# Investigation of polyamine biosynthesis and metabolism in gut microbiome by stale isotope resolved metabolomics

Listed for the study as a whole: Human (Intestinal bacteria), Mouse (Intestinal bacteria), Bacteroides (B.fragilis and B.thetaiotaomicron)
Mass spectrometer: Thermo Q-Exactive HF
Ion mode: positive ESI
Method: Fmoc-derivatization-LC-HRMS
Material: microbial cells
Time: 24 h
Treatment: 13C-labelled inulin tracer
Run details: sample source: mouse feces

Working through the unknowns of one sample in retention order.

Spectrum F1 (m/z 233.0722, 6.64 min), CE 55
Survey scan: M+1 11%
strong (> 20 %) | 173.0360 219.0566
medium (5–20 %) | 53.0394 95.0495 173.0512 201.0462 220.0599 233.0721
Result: Probably not a sample metabolite as such: calcium adduct ion, CaC11H15NO2+. Estimated probability 0.71.

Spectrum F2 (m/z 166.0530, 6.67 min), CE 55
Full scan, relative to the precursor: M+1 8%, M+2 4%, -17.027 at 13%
strong (> 20 %) | 56.0503 [C3H6N+] 74.0243 [C2H4NO2+ loss of C3H8OS]
medium (5–20 %) | 75.0270 102.0552 [C4H8NO2+ loss of CH4OS] 149.0263 [C5H9O3S+ loss of NH3]
weak (≤ 5 %) | 65.0065 74.0607 [C3H8NO+ loss of C2H4O2S]
Result: Likely Methionine sulfoxide, C[S+]([O-])CCC(N)C(=O)O (C5H11NO3S, [M+H]+). Estimated probability 0.86.
Candidates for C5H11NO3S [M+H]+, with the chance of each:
Methionine sulfoxide, C[S+]([O-])CCC(N)C(=O)O, p=0.86
other, p=0.14

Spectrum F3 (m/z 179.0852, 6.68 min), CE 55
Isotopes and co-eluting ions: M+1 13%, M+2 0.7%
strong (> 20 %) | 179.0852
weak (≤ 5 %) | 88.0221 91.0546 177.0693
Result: Ion formula probably C14H11+.

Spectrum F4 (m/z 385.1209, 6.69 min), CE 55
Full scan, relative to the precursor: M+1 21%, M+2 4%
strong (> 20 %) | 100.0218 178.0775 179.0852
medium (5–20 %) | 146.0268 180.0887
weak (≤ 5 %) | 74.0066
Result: Likely formula C20H20N2O4S ([M+H]+, ion C20H21N2O4S+).

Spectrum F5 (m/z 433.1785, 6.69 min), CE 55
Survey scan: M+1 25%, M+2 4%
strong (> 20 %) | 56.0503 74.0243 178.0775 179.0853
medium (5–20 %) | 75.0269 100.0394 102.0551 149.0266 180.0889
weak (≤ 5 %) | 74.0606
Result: Fragments with one fitting formula: 102.0551 C4H8NO2+, 100.0394 C4H6NO2+. No confident formula. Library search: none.

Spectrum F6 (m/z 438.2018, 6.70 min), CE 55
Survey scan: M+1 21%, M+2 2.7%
strong (> 20 %) | 84.0813 [C5H10N+] 178.0775 [C14H10+•] 179.0852 [C14H11+]
medium (5–20 %) | 60.0451 [C2H6NO+] 85.0401 [C3H5N2O+] 115.0504 [C4H7N2O2+] 127.0865 [C6H11N2O+] 169.0971 [C8H13N2O2+] 180.0886 199.1073 [C9H15N2O3+]
Result: Likely formula C24H27N3O5 ([M+H]+, ion C24H28N3O5+). Estimated probability 0.83.

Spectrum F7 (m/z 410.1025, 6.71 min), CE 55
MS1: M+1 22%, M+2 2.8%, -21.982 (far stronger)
strong (> 20 %) | 178.0773 [C14H10+•] 179.0856 [C14H11+]
weak (≤ 5 %) | 73.0417 99.0010 110.9359 176.1941 180.0885 196.0432 242.0553 284.9902
Result: [M+Na]+ of C20H21NO5S; best candidate, uncertain: C[S+]([O-])CCC(NC(=O)OCC1c2ccccc2-c2ccccc21)C(=O)O. Class: Fluorenes. This ion alone may not settle the call. Estimated probability 0.62.

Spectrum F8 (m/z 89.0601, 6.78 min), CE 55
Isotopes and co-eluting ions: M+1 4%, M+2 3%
strong (> 20 %) | 61.0292 [C2H5O2+ loss of C2H4]
weak (≤ 5 %) | 72.0450 89.0602 [C4H9O2+ (precursor)]
Result: Likely formula C4H8O2 ([M+H]+, ion C4H9O2+). Estimated probability 0.76.
Candidates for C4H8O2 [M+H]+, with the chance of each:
Ethyl acetate, CCOC(C)=O, p=0.41
2-methoxy-3-methyloxirane, COC1OC1C, p=0.05
2-methyloxetan-2-ol, CC1(O)CCO1, p=0.04
other, p=0.50
